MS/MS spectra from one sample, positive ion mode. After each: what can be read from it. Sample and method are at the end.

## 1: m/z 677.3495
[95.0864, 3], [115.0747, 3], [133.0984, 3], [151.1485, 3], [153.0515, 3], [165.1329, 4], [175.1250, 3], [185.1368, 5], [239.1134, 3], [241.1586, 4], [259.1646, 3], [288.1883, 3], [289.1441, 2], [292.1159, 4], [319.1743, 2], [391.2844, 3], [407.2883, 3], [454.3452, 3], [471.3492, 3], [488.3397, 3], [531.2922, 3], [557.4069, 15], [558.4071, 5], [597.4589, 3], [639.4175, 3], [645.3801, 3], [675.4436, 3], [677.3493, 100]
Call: Mass differences fit C6H10O4 to 531.2922. Low-mass fragments fit 151.1485 C11H19+, 95.0864 C7H11+. Retention 393 s.

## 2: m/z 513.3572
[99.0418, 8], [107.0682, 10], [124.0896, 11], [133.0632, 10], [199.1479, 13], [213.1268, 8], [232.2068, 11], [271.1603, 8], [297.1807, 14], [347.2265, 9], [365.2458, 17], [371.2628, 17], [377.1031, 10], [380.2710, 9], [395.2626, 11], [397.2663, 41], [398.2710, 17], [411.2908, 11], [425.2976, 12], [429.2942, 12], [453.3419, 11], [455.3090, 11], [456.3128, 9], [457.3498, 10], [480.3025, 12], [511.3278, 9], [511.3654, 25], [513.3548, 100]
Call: Tentative composition C32H49O5+. A better scan would help confirm this. Much of the strong signal is not assigned to this ion. Retention 445 s.

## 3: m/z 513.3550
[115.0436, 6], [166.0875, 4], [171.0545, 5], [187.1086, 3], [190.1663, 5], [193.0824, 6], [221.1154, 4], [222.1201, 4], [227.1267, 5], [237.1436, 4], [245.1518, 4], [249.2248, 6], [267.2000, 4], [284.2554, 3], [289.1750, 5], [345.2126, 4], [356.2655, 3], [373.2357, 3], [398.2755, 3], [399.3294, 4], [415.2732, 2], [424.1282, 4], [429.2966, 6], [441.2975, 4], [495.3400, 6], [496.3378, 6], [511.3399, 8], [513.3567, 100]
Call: Tentative composition C32H49O5+. A better scan would help confirm this. Retention 403 s.

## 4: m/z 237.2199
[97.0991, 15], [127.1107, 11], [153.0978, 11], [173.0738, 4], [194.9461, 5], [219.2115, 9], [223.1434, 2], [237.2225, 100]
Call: Ion formula C16H29O+; adduct and structure open. A better scan would help confirm this. Retention 428 s.

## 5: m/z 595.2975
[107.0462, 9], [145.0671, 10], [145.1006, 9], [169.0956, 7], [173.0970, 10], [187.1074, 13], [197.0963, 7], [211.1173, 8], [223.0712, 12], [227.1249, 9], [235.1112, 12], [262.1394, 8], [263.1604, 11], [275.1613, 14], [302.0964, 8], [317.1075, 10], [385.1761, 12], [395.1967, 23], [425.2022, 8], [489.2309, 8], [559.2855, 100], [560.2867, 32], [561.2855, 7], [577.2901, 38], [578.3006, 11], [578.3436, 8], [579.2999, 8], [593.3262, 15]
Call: Mass differences fit H2O to 577.2901. Low-mass fragments fit 145.1006 C11H13+. Retention 356 s.

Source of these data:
Species: Homo sapiens
MS platform: maXis
Study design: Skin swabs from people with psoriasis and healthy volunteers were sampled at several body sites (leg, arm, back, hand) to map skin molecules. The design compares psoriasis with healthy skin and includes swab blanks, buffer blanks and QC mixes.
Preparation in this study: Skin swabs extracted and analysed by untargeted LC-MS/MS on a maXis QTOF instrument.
Material: skin swab
Clinical group: psoriasis
Data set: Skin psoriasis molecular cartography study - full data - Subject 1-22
Keywords: Skin, Psoriasis
